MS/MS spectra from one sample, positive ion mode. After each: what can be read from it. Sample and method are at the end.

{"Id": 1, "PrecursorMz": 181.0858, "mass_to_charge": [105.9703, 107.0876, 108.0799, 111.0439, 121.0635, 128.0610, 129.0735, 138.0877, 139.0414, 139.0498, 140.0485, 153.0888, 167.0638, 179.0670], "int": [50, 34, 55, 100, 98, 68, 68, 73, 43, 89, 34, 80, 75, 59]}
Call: The ion is C10H13O3+. Some main peaks are unassigned, so the spectrum may be mixed. It comes off at 212 s. Energy setting: 15.

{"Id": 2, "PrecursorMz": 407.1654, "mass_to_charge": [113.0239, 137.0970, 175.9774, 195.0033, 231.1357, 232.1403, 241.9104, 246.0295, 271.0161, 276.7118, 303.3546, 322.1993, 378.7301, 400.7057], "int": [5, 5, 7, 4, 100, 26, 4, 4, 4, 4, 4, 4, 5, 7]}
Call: Mass differences fit C6H8O6 to 231.1357. By mass alone: 113.0239 C5H5O3+. It comes off at 218 s. Energy setting: 15.

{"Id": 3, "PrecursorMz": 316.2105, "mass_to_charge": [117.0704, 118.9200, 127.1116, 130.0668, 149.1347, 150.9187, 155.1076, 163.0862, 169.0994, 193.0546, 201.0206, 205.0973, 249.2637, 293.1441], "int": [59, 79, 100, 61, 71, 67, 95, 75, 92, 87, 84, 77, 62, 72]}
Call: Tentative composition C16H30NO5+. A better scan would help confirm this. Some main peaks are unassigned, so the spectrum may be mixed. It comes off at 179 s. Energy setting: 15.

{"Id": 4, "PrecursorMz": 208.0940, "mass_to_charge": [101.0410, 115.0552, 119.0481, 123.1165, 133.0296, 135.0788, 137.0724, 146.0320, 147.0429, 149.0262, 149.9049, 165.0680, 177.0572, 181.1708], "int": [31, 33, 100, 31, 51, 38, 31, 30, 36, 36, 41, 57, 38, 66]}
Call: Tentative composition C9H15NNaO3+. This ion alone may not settle the call. Some main peaks are unassigned, so the spectrum may be mixed. It comes off at 178 s. Energy setting: 15.

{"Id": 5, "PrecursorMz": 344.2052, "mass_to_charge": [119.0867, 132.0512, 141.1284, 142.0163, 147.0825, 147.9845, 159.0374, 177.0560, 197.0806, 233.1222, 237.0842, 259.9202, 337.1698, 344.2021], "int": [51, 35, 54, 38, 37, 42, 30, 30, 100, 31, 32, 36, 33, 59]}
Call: By mass alone: 141.1284 C9H17O+, 119.0867 C9H11+. It comes off at 175 s. Energy setting: 15.

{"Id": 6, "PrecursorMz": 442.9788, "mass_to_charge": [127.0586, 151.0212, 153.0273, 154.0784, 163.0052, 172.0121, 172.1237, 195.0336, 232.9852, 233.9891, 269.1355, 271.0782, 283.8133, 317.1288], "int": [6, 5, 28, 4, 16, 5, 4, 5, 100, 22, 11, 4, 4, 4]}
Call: Reads as inorganic or metal-containing ion. A better scan would help confirm this. (p = 0.77). It comes off at 172 s. Energy setting: 15.

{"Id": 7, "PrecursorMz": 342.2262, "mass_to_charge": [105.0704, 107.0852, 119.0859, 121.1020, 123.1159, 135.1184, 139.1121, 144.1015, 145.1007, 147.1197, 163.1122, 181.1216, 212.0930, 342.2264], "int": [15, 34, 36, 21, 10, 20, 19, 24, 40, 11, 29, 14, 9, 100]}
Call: Tentative composition C18H32NO5+. A better scan would help confirm this. (p = 0.76). It comes off at 211 s. Energy setting: 15.
Annotated peaks: 105.0704 = C8H9+; 107.0852 = C8H11+; 119.0859 = C9H11+; 121.1020 = C9H13+; 123.1159 = C9H15+; 139.1121 = C9H15O+; 144.1015 = C7H14NO2+ loss of C11H18O3; 145.1007 = C11H13+ loss of C7H19NO5; 163.1122 = C11H15O+ loss of C7H17NO4; 181.1216 = C11H17O2+ loss of C7H15NO3; 212.0930 = C10H14NO4+ loss of C8H18O; 342.2264 = precursor

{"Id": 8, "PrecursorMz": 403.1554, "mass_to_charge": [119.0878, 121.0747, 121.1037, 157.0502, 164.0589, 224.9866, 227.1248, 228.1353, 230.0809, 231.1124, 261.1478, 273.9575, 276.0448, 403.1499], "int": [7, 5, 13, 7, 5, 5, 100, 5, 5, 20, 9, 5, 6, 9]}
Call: The ion is C16H28NaO10+. A better scan would help confirm this. (p = 0.93). It comes off at 180 s. Energy setting: 15.
Annotated peaks: 157.0502 = C7H9O4+; 227.1248 = C10H20NaO4+ loss of C6H8O6; 261.1478 = C14H22NaO3+ loss of C2H6O7

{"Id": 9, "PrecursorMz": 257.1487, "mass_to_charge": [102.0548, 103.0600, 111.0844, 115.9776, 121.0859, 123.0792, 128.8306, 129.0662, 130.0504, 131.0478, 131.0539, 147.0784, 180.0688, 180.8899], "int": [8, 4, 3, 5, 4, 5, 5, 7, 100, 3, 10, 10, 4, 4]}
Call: Likely formula C12H20N2O4 ([M+H]+, ion C12H21N2O4+). Likely class: Carboxylic acids and derivatives. A better scan would help confirm this. (p = 0.74). It comes off at 178 s. Energy setting: 15.
Annotated peaks: 102.0548 = C4H8NO2+ loss of C8H13NO2; 123.0792 = C8H11O+ loss of C4H10N2O3; 129.0662 = C5H9N2O2+ loss of C7H12O2; 130.0504 = C5H8NO3+ loss of C7H13NO

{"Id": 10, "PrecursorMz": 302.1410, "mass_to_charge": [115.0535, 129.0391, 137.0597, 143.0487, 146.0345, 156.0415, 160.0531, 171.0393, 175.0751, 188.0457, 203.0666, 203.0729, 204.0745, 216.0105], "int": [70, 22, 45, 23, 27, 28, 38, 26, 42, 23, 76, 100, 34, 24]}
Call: [M+H]+ of C17H19NO4; a weak lead is COc1ccc2c(C)c(CCC(=O)NC3CC3)c(=O)oc2c1 or something close to it. (p = 0.58). It comes off at 184 s. Energy setting: 15.
Annotated peaks: 115.0535 = C9H7+ loss of C8H13NO4; 137.0597 = C8H9O2+ loss of C9H11NO2; 143.0487 = C10H7O+ loss of C7H13NO3; 175.0751 = C11H11O2+ loss of C6H9NO2

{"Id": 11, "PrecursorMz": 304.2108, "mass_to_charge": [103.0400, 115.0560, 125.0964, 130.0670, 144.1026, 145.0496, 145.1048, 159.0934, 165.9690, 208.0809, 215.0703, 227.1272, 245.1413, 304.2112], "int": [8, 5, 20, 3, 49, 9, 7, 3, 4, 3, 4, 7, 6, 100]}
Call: A weak lead: CAR 8:0;O, C15H29NO5, [M+H]+. A better scan would help confirm this. (p = 0.70). It comes off at 190 s. Energy setting: 15.
Annotated peaks: 103.0400 = C4H7O3+; 125.0964 = C8H13O+ loss of C7H17NO4; 144.1026 = C7H14NO2+ loss of C8H16O3; 145.0496 = C6H9O4+ loss of C9H21NO; 227.1272 = C12H19O4+ loss of C3H11NO; 304.2112 = precursor

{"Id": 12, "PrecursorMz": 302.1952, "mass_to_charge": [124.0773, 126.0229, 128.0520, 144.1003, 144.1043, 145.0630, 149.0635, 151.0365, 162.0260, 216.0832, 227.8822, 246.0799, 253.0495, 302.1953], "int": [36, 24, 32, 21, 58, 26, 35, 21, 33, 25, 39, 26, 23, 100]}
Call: Tentative composition C15H28NO5+. This ion alone may not settle the call. Some main peaks are unassigned, so the spectrum may be mixed. It comes off at 216 s. Energy setting: 15.

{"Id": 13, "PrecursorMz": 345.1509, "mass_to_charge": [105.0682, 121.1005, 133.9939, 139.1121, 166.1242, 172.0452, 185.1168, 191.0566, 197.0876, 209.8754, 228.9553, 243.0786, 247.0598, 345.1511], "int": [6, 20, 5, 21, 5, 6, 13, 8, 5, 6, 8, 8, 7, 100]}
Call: By mass alone: 166.1242 C10H16NO+. It comes off at 203 s. Energy setting: 15.

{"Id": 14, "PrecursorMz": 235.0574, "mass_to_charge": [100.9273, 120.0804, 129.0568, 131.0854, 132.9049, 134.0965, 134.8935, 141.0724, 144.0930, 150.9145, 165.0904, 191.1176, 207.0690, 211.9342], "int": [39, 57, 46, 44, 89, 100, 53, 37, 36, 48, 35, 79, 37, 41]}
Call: Unknown. It comes off at 195 s. Energy setting: 15.

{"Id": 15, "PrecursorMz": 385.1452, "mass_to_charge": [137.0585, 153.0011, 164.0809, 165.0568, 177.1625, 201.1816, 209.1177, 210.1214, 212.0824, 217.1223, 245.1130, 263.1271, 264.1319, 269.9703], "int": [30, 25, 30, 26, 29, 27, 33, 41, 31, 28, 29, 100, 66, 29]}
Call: The ion is C16H26NaO9+. A better scan would help confirm this. It comes off at 204 s. Energy setting: 15.

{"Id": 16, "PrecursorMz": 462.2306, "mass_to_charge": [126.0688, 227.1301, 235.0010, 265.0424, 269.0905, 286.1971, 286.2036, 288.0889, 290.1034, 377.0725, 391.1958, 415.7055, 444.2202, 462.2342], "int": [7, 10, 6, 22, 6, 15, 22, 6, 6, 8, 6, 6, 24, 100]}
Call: Mass differences fit H2O to 444.2202, C6H8O6 to 286.1971. It comes off at 208 s. Energy setting: 15.

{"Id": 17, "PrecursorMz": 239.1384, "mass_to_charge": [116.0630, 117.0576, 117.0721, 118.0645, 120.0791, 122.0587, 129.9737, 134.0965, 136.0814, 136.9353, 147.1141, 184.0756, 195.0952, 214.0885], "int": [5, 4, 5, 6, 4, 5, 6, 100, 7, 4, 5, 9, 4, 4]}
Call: Likely formula C12H18N2O3 ([M+H]+, ion C12H19N2O3+). Likely class: Carboxylic acids and derivatives. A better scan would help confirm this. (p = 0.90). It comes off at 204 s. Energy setting: 15.
Annotated peaks: 118.0645 = C8H8N+ loss of C4H11NO3; 134.0965 = C9H12N+ loss of C3H7NO3; 147.1141 = C6H15N2O2+ loss of C6H4O
Structure candidates for C12H18N2O3 [M+H]+, most likely first: 0.19 CC(=O)NC(CCCCn1cccc1)C(=O)O (in silico); 0.81 other

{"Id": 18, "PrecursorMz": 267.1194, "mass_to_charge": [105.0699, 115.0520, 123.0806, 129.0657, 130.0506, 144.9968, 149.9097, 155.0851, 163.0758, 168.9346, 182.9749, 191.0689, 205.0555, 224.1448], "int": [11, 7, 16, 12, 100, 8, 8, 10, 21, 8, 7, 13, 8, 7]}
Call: By mass alone: 105.0699 C8H9+. It comes off at 193 s. Energy setting: 15.

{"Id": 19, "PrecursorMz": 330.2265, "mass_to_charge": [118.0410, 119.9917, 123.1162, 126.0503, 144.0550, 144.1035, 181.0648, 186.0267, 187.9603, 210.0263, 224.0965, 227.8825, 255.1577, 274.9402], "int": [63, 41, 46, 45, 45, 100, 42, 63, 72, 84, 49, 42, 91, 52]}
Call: Tentative composition C17H32NO5+. Some main peaks are unassigned, so the spectrum may be mixed. It comes off at 197 s. Energy setting: 15.

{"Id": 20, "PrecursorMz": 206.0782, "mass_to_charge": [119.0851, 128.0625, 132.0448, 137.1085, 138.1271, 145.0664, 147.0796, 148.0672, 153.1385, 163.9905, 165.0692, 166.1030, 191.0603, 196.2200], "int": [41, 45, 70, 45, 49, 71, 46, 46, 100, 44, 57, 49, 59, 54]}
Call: No confident match or formula. It comes off at 170 s. Energy setting: 15.

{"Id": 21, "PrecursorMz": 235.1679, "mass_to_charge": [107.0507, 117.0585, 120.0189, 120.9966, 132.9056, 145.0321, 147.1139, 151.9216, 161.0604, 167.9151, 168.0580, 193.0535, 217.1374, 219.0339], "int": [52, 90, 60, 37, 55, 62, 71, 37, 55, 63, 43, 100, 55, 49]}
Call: The ion is C15H23O2+. A better scan would help confirm this. Some main peaks are unassigned, so the spectrum may be mixed. It comes off at 208 s. Energy setting: 15.

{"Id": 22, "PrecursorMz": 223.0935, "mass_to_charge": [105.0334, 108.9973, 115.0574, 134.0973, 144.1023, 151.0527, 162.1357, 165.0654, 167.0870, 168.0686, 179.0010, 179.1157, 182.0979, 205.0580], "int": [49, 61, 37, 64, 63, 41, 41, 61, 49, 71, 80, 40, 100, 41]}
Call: Not annotated. It comes off at 188 s. Energy setting: 15.

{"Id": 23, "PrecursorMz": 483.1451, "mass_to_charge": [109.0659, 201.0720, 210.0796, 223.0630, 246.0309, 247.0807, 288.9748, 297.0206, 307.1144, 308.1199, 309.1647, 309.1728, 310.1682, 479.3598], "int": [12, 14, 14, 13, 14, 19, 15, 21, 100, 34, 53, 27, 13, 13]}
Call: Tentative composition C20H28NaO12+. A better scan would help confirm this. (p = 0.75). It comes off at 199 s. Energy setting: 15.
Annotated peaks: 109.0659 = C7H9O+; 201.0720 = C7H14NaO5+; 297.0206 = C10H10NaO9+ loss of C10H18O3; 307.1144 = C14H20NaO6+ loss of C6H8O6

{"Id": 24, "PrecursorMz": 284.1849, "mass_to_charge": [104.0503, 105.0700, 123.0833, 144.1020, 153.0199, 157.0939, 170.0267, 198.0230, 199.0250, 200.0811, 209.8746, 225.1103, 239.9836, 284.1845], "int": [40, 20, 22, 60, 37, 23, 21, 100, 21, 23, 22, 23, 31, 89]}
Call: Tentative composition C15H26NO4+. A better scan would help confirm this. Some main peaks are unassigned, so the spectrum may be mixed. It comes off at 194 s. Energy setting: 15.

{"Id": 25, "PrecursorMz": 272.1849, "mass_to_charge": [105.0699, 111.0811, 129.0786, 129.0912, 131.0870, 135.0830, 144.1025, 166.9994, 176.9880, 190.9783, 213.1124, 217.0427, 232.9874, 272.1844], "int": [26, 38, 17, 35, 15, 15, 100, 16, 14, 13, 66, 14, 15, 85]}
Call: Tentative composition C14H26NO4+. (p = 0.58). It comes off at 191 s. Energy setting: 15.
Annotated peaks: 105.0699 = C8H9+ loss of C6H17NO4; 111.0811 = C7H11O+ loss of C7H15NO3; 129.0912 = C7H13O2+ loss of C7H13NO2; 131.0870 = C10H11+ loss of C4H15NO4; 144.1025 = C7H14NO2+ loss of C7H12O2; 213.1124 = C11H17O4+ loss of C3H9N; 272.1844 = precursor

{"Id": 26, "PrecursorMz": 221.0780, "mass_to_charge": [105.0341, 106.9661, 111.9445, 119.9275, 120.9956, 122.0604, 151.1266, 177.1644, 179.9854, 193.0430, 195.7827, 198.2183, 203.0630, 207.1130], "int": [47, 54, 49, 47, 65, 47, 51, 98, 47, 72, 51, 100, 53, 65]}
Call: Tentative composition C10H14NaO4+. This ion alone may not settle the call. Some main peaks are unassigned, so the spectrum may be mixed. It comes off at 210 s. Energy setting: 15.

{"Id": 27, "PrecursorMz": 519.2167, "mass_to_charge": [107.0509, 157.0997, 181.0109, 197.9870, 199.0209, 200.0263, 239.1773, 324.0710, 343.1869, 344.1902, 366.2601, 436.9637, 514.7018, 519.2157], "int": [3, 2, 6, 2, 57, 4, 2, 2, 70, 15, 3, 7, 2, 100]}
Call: Likely formula C25H36O10 ([M+Na]+, ion C25H36NaO10+). (p = 0.88). It comes off at 170 s. Energy setting: 15.
Annotated peaks: 181.0109 = C6H6NaO5+; 199.0209 = C6H8NaO6+; 343.1869 = C19H28NaO4+ loss of C6H8O6; 519.2157 = precursor

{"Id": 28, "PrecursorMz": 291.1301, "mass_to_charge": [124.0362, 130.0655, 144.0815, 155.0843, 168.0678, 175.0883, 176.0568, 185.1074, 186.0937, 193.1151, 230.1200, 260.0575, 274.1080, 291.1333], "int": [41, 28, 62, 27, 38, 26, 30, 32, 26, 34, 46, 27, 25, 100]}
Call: By mass alone: 144.0815 C10H10N+, 130.0655 C9H8N+. Possible markers: 130.0655 (indole methylene). It comes off at 188 s. Energy setting: 15.

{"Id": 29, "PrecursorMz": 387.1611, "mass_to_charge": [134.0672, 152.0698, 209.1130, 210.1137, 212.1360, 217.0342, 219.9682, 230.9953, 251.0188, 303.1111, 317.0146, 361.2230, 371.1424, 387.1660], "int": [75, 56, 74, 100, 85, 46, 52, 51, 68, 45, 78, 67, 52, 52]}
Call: The ion is C16H28NaO9+. A better scan would help confirm this. Some main peaks are unassigned, so the spectrum may be mixed. It comes off at 200 s. Energy setting: 15.

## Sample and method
MS platform: Waters SYNAPT G2-S
